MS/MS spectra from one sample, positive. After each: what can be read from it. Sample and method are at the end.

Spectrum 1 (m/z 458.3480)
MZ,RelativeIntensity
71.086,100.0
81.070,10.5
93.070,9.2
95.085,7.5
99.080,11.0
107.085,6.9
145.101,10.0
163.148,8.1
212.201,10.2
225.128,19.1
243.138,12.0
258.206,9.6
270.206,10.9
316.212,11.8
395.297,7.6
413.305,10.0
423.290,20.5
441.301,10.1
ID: Tentative composition C25H48NO6+. This scan alone may not settle the call. Estimated probability 0.74. tR 3.7 min.
Annotated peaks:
- 71.086 C5H11+
- 81.070 C6H9+
- 93.070 C7H9+
- 95.085 C7H11+
- 99.080 C6H11O+
- 107.085 C8H11+
- 145.101 C11H13+
- 163.148 C12H19+
- 212.201 C13H26NO+
- 225.128 C16H17O+
- 243.138 C16H19O2+
- 258.206 C14H28NO3+
- 270.206 C15H28NO3+ (loss of C10H20O3)
- 316.212 C16H30NO5+ (loss of C9H18O)

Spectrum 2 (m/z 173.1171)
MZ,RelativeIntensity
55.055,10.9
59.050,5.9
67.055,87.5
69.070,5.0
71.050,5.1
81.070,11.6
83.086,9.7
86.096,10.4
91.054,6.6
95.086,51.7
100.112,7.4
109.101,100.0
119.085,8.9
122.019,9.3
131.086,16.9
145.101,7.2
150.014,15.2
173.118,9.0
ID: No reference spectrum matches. No formula scored well. Mass differences fit CH2O2 + H2O to 109.101. Low-mass fragments fit 109.101 C8H13+, 100.112 C6H14N+, 95.086 C7H11+, 83.086 C6H11+, 81.070 C6H9+, 71.050 C4H7O+, 67.055 C5H7+, 59.050 C3H7O+, 55.055 C4H7+. tR 3.9 min.

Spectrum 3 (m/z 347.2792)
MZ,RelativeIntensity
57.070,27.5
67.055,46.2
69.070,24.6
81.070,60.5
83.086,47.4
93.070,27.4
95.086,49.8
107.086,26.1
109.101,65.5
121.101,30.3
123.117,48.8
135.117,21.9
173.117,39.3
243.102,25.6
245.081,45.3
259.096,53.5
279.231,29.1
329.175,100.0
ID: Likely formula C19H38O5 ([M+H]+, ion C19H39O5+). Class: Fatty Acyls. Estimated probability 0.85. tR 4.0 min.
Annotated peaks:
- 57.070 C4H9+
- 67.055 C5H7+
- 69.070 C5H9+
- 81.070 C6H9+
- 83.086 C6H11+
- 93.070 C7H9+
- 95.086 C7H11+
- 107.086 C8H11+
- 109.101 C8H13+
- 123.117 C9H15+
- 135.117 C10H15+
- 173.117 C9H17O3+ (loss of C10H22O2)
- 279.231 C18H31O2+ (loss of CH8O3)

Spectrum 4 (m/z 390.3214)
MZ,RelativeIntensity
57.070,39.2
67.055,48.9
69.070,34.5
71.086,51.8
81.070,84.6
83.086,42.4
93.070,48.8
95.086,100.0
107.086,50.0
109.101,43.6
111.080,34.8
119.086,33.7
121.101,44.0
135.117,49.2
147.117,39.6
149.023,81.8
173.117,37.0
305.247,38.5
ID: Likely formula C21H40O5 ([M+NH4]+, ion C21H44NO5+). Estimated probability 0.74. tR 4.0 min.
Annotated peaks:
- 57.070 C4H9+
- 67.055 C5H7+
- 69.070 C5H9+
- 71.086 C5H11+
- 81.070 C6H9+
- 83.086 C6H11+
- 93.070 C7H9+
- 95.086 C7H11+
- 107.086 C8H11+
- 109.101 C8H13+
- 111.080 C7H11O+
- 119.086 C9H11+
- 135.117 C10H15+
- 147.117 C11H15+
- 173.117 C9H17O3+
- 305.247 C20H33O2+ (loss of CH11NO3)

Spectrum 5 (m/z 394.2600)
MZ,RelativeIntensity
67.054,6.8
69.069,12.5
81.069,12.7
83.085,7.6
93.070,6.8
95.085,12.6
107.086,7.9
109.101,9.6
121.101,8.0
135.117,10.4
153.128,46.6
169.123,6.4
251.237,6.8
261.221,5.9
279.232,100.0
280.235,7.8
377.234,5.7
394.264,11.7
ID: Likely formula C22H32O5 ([M+NH4]+, ion C22H36NO5+). This scan alone may not settle the call. Estimated probability 0.79. tR 4.1 min.
Annotated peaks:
- 67.054 C5H7+
- 69.069 C5H9+
- 81.069 C6H9+
- 83.085 C6H11+
- 93.070 C7H9+
- 107.086 C8H11+
- 109.101 C8H13+
- 135.117 C10H15+
- 153.128 C10H17O+
- 169.123 C10H17O2+
- 251.237 C17H31O+ (loss of C5H5NO4)
- 261.221 C18H29O+ (loss of C4H7NO4)
- 279.232 C18H31O2+ (loss of C4H5NO3)
- 377.234 C22H33O5+ (loss of NH3)

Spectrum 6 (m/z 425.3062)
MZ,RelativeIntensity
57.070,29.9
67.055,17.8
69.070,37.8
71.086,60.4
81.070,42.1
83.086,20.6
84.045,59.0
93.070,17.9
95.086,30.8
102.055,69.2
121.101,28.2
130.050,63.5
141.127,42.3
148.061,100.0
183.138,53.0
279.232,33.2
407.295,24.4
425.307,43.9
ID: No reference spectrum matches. No formula scored well. Mass differences fit H2O to 407.295. Low-mass fragments fit 141.127 C9H17O+, 130.050 C5H8NO3+, 102.055 C4H8NO2+, 95.086 C7H11+, 93.070 C7H9+, 84.045 C4H6NO+, 83.086 C6H11+, 81.070 C6H9+, 71.086 C5H11+, 69.070 C5H9+, 67.055 C5H7+, 57.070 C4H9+. tR 4.1 min.

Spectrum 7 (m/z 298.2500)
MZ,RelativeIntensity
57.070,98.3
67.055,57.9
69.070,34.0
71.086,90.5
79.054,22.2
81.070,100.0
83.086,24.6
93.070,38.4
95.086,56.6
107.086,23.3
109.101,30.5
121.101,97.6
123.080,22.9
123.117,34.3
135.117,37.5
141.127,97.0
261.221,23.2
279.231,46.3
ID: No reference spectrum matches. No formula scored well. Low-mass fragments fit 141.127 C9H17O+, 135.117 C10H15+, 123.117 C9H15+, 123.080 C8H11O+, 109.101 C8H13+, 107.086 C8H11+, 95.086 C7H11+, 93.070 C7H9+, 83.086 C6H11+, 81.070 C6H9+, 79.054 C6H7+, 71.086 C5H11+, 69.070 C5H9+, 67.055 C5H7+, 57.070 C4H9+. tR 4.1 min.

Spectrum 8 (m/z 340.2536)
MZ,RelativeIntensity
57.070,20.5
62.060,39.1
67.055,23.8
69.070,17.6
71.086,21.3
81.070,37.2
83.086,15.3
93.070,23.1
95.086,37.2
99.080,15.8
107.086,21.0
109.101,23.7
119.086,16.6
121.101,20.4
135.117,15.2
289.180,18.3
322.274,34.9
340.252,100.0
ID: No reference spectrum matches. No formula scored well. Low-mass fragments fit 135.117 C10H15+, 119.086 C9H11+, 109.101 C8H13+, 107.086 C8H11+, 99.080 C6H11O+, 95.086 C7H11+, 93.070 C7H9+, 83.086 C6H11+, 81.070 C6H9+, 71.086 C5H11+, 69.070 C5H9+, 67.055 C5H7+, 62.060 C2H8NO+, 57.070 C4H9+. tR 4.1 min.

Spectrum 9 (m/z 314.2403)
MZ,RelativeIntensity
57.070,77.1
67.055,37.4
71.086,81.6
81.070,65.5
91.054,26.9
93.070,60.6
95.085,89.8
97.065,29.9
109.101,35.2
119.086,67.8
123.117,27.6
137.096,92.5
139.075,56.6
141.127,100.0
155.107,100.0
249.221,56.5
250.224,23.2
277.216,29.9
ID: Tentative composition C18H33O4+. The selected precursor is its M+1 isotope peak. Estimated probability 0.58. tR 4.3 min.

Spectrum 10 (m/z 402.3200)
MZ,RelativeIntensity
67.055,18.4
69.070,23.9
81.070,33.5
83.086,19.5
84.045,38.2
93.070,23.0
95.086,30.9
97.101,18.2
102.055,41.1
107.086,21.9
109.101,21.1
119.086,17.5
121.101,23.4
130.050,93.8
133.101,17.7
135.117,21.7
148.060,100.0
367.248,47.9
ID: Tentative composition C22H44NO5+. This scan alone may not settle the call. Estimated probability 0.75. tR 4.3 min.
Annotated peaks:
- 67.055 C5H7+
- 69.070 C5H9+
- 81.070 C6H9+
- 83.086 C6H11+
- 93.070 C7H9+
- 95.086 C7H11+
- 97.101 C7H13+
- 107.086 C8H11+
- 109.101 C8H13+
- 119.086 C9H11+
- 133.101 C10H13+
- 135.117 C10H15+

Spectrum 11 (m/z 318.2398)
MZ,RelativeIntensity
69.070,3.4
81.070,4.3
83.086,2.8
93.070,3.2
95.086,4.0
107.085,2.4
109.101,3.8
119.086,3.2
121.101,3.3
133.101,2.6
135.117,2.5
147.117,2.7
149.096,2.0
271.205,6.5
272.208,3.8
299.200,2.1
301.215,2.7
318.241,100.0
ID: The ion is C18H33NNaO2+. Another ion of the same compound would help confirm this. Estimated probability 0.98. tR 4.4 min.
Annotated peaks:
- 69.070 C5H9+
- 81.070 C6H9+
- 83.086 C6H11+
- 93.070 C7H9+
- 95.086 C7H11+
- 107.085 C8H11+
- 109.101 C8H13+
- 119.086 C9H11+ (loss of C9H22NNaO2)
- 133.101 C10H13+ (loss of C8H20NNaO2)
- 135.117 C10H15+ (loss of C8H18NNaO2)
- 147.117 C11H15+ (loss of C7H18NNaO2)
- 149.096 C10H13O+ (loss of C8H20NNaO)
- 301.215 C18H30NaO2+ (loss of NH3)
- 318.241 C18H33NNaO2+ precursor

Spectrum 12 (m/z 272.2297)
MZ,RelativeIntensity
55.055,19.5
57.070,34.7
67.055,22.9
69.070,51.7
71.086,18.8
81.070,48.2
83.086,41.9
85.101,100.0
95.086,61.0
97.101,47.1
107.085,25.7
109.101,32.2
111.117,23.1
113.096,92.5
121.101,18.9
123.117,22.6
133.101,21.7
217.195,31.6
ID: Tentative composition C16H31O3+. The selected precursor is its M+1 isotope peak. Estimated probability 0.88. tR 4.4 min.

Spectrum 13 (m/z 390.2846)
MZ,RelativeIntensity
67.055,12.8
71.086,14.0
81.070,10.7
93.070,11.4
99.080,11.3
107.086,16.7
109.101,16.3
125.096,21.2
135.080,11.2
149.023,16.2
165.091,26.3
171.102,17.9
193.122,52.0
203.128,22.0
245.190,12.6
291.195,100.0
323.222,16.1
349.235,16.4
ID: Tentative composition C20H40NO6+. Estimated probability 0.70. tR 4.5 min.
Annotated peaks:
- 67.055 C5H7+
- 71.086 C5H11+
- 81.070 C6H9+
- 93.070 C7H9+
- 99.080 C6H11O+
- 107.086 C8H11+
- 109.101 C8H13+
- 125.096 C8H13O+
- 135.080 C9H11O+
- 149.023 C8H5O3+
- 165.091 C10H13O2+
- 171.102 C9H15O3+
- 193.122 C12H17O2+ (loss of C8H23NO4)
- 203.128 C10H19O4+ (loss of C10H21NO2)
- 245.190 C17H25O+ (loss of C3H15NO5)
- 291.195 C18H27O3+ (loss of C2H13NO3)
- 323.222 C19H31O4+ (loss of CH9NO2)

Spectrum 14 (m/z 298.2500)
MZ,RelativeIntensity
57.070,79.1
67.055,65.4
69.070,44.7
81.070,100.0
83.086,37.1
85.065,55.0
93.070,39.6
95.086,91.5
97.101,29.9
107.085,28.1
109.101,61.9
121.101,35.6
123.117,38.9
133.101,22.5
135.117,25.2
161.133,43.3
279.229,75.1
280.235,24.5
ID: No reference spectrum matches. No formula scored well. Low-mass fragments fit 161.133 C12H17+, 135.117 C10H15+, 133.101 C10H13+, 123.117 C9H15+, 109.101 C8H13+, 107.085 C8H11+, 97.101 C7H13+, 95.086 C7H11+, 93.070 C7H9+, 85.065 C5H9O+, 83.086 C6H11+, 81.070 C6H9+, 69.070 C5H9+, 67.055 C5H7+, 57.070 C4H9+. tR 4.6 min.

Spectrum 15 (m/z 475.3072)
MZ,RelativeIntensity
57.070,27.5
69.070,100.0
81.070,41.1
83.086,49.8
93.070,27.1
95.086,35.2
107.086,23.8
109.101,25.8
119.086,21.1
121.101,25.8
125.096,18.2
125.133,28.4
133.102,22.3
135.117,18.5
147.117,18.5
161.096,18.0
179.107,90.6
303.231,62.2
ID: Tentative composition C28H43O6+. This scan alone may not settle the call. Estimated probability 0.83. tR 4.6 min.
Annotated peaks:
- 57.070 C4H9+
- 69.070 C5H9+
- 81.070 C6H9+
- 83.086 C6H11+
- 93.070 C7H9+
- 95.086 C7H11+
- 107.086 C8H11+
- 109.101 C8H13+
- 119.086 C9H11+
- 125.096 C8H13O+
- 125.133 C9H17+
- 133.102 C10H13+
- 135.117 C10H15+
- 147.117 C11H15+
- 161.096 C11H13O+
- 179.107 C11H15O2+
- 303.231 C20H31O2+ (loss of C8H12O4)

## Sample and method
Source given for the study: environmental samples
Mass spectrometer: Q Exactive
Preparation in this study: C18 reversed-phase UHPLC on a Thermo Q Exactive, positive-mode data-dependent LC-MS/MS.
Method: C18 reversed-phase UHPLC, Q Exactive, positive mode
Title: EMP 500 Metabolomics
